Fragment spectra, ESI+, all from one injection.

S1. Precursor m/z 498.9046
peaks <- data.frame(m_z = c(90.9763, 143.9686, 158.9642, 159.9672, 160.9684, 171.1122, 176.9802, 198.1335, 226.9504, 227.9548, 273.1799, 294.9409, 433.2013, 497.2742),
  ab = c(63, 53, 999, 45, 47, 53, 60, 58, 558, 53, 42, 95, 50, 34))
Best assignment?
Reads as inorganic or metal-containing ion. Confidence 0.80. It comes off at 2453 s.

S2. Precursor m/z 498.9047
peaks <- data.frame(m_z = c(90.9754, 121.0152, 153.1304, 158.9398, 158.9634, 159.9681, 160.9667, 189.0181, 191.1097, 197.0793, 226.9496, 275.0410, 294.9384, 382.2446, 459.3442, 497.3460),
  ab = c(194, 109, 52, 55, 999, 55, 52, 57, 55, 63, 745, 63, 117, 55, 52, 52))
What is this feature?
Reads as inorganic or metal-containing ion. Confidence 0.80. It comes off at 2454 s.

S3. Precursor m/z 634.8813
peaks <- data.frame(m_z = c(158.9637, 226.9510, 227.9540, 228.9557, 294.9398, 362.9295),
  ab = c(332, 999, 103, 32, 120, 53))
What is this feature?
Reads as inorganic or metal-containing ion. Confidence 0.80. It comes off at 2455 s.

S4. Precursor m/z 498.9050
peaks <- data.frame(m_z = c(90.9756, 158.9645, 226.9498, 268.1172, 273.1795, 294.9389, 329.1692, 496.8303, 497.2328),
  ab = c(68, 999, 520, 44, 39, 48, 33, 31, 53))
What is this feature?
Reads as inorganic or metal-containing ion. Confidence 0.80. It comes off at 2456 s.

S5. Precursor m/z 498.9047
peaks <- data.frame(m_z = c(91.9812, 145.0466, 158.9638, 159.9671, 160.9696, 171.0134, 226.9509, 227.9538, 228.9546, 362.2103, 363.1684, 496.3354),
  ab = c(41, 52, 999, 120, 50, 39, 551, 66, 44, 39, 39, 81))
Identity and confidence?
Reads as inorganic or metal-containing ion. Confidence 0.80. It comes off at 2459 s.

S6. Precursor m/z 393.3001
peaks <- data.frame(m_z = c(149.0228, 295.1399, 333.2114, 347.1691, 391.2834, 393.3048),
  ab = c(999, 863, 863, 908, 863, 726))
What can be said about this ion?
Ion formula probably C22H42NaO4+. It comes off at 2460 s.

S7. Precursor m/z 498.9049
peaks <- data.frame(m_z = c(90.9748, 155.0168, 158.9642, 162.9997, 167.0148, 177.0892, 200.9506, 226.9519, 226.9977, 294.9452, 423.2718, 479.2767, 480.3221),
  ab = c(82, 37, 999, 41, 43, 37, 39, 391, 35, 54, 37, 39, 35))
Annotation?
Reads as inorganic or metal-containing ion. Confidence 0.80. It comes off at 2460 s.

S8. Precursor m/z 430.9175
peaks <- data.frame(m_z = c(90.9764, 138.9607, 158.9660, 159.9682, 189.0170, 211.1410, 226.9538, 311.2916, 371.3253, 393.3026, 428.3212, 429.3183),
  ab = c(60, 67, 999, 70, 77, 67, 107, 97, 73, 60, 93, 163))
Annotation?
Reads as inorganic or metal-containing ion. Confidence 0.80. It comes off at 2463 s.

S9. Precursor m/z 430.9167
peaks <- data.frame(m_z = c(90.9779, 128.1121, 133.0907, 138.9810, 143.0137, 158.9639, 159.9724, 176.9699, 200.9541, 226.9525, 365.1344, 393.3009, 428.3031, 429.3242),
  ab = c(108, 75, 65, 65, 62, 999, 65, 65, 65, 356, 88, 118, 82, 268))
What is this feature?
Reads as inorganic or metal-containing ion. Confidence 0.80. It comes off at 2464 s.

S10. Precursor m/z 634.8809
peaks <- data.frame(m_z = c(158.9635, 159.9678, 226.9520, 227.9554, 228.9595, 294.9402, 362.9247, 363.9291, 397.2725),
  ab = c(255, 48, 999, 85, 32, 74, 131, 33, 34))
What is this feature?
Reads as inorganic or metal-containing ion. Confidence 0.80. It comes off at 2464 s.

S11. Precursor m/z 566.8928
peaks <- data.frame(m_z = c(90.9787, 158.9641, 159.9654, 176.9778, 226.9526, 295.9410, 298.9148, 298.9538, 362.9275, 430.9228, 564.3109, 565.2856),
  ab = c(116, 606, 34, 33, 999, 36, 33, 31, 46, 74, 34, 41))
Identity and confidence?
Reads as inorganic or metal-containing ion. Confidence 0.80. It comes off at 2465 s.

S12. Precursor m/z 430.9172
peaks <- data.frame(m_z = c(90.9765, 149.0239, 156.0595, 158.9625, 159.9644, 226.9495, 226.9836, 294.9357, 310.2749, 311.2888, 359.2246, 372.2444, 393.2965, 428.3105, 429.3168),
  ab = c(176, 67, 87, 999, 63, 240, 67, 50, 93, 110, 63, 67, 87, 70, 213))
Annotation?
Reads as inorganic or metal-containing ion. Confidence 0.80. It comes off at 2466 s.

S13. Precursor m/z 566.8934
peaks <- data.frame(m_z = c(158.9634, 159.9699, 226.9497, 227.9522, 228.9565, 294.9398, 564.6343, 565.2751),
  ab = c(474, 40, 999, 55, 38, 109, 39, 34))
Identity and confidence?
Reads as inorganic or metal-containing ion. Confidence 0.80. It comes off at 2466 s.

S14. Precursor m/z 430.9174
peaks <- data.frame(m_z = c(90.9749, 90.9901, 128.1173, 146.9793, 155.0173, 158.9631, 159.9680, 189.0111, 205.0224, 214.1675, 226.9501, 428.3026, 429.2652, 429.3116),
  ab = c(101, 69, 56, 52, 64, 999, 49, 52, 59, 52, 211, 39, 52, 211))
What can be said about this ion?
Reads as inorganic or metal-containing ion. Confidence 0.80. It comes off at 2467 s.

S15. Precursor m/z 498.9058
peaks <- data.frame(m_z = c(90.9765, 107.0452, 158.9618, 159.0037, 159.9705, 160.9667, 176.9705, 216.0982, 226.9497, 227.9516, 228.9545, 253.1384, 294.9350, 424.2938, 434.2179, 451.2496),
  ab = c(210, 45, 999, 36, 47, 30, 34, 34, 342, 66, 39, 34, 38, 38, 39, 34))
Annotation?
Reads as inorganic or metal-containing ion. Confidence 0.80. It comes off at 2467 s.

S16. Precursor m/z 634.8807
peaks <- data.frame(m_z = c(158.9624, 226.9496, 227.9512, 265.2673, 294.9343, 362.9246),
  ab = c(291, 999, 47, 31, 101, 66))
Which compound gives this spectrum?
Reads as inorganic or metal-containing ion. Confidence 0.80. It comes off at 2468 s.

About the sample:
Organism: Pseudomonas aeruginosa
Mass spectrometer: maXis
Preparation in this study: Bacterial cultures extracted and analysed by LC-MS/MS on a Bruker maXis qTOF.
Strain: PAO1 phzF2 transposon mutant
Treatment: pyocyanin
Genotype: phzF2 transposon insertion mutant
Study: Paeruginosa PAO1 - PhzF2 metabolomics
